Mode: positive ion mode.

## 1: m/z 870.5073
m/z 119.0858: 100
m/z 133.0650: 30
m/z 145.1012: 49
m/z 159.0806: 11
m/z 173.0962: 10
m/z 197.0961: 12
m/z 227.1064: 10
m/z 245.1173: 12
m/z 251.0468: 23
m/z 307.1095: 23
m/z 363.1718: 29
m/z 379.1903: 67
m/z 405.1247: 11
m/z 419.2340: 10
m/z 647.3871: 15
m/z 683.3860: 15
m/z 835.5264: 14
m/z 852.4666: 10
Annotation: By mass alone: 159.0806 C11H11O+, 145.1012 C11H13+, 119.0858 C9H11+. CE 30.

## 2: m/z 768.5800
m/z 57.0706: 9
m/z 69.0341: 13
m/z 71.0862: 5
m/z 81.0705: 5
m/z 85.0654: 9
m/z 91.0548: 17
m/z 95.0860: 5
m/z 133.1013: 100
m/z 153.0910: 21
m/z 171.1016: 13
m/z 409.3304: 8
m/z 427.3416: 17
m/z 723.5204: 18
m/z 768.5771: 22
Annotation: Ion C47H78NO7+, likely [M+NH4]+ of C47H74O7; structure open. (p = 0.77). CE 30.
Assigned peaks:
57.0706 C4H9+
69.0341 C4H5O+
71.0862 C5H11+
81.0705 C6H9+
85.0654 C5H9O+
91.0548 C7H7+
95.0860 C7H11+
133.1013 C10H13+
153.0910 C9H13O2+
171.1016 C9H15O3+
723.5204 C45H71O7+ loss of C2H7N
768.5771 precursor
Chance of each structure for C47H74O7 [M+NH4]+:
8% CCCCCCCCCCCCCCCCCC(=O)OCC(O)C1OC(c2ccc(CCC)cc2)OC2C(CCC)OC(c3ccc(CCC)cc3)OC12 (in silico)
5% CCCCCCCCCCCCCCCCCC(=O)OC(CO)C1OC(c2ccc(CCC)cc2)OC2C(CCC)OC(c3ccc(CCC)cc3)OC12 (in silico)
87% none of these

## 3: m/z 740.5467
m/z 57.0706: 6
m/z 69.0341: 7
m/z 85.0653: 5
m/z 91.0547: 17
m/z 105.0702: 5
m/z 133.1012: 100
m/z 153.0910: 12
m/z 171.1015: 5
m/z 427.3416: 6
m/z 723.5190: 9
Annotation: Tentative composition C45H74NO7+. (p = 0.68). CE 30.
Assigned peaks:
57.0706 C4H9+
69.0341 C4H5O+
85.0653 C5H9O+
91.0547 C7H7+
105.0702 C8H9+
133.1012 C10H13+
153.0910 C9H13O2+
171.1015 C9H15O3+
Chance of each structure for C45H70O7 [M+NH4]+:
12% CCCCCCCCCCCCCCCC(=O)OCC(O)C1OC(c2ccc(CCC)cc2)OC2C(CCC)OC(c3ccc(CCC)cc3)OC12 (in silico)
3% CCCCCCCCCCCCCCCC(=O)OC(CO)C1OC(c2ccc(CCC)cc2)OC2C(CCC)OC(c3ccc(CCC)cc3)OC12 (in silico)
85% none of these

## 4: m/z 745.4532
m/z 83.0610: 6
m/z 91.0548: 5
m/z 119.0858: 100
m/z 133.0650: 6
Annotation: By mass alone: 119.0858 C9H11+, 83.0610 C4H7N2+. CE 30.

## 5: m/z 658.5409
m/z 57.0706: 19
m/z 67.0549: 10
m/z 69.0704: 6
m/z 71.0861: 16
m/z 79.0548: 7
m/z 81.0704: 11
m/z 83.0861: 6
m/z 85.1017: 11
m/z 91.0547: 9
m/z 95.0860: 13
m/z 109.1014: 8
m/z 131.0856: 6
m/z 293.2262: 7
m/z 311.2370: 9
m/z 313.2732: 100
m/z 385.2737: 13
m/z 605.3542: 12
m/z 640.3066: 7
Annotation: Ion formula C41H72NO5+; adduct and structure open. CE 30.

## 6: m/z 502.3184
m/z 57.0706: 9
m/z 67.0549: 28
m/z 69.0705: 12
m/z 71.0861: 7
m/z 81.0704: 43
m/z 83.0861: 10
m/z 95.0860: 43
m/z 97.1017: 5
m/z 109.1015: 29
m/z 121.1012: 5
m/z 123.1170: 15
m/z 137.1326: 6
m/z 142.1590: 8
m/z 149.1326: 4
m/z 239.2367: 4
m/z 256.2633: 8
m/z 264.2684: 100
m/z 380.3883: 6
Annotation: By mass alone: 142.1590 C9H20N+, 137.1326 C10H17+, 123.1170 C9H15+, 121.1012 C9H13+, 109.1015 C8H13+, 97.1017 C7H13+, 95.0860 C7H11+, 83.0861 C6H11+, 81.0704 C6H9+, 71.0861 C5H11+, 69.0705 C5H9+, 67.0549 C5H7+, 57.0706 C4H9+. CE 30.

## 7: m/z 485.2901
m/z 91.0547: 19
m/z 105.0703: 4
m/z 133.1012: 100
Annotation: [M+H]+ of C29H40O6, probably CCCc1ccc(C2OC(C(O)CO)C3OC(c4ccc(CCC)cc4)OC(CCC)C3O2)cc1. Likely class: Benzene and substituted derivatives. (p = 0.87). CE 30.
Assigned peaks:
91.0547 C7H7+ benzyl/tropylium
105.0703 C8H9+
133.1012 C10H13+
Chance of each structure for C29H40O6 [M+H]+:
87% CCCc1ccc(C2OC(C(O)CO)C3OC(c4ccc(CCC)cc4)OC(CCC)C3O2)cc1
13% none of these

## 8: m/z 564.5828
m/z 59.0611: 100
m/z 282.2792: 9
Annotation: By mass alone: 59.0611 C2H7N2+. Tentative formulas, best first: C36H74N3O+, score 0.35. CE 30.
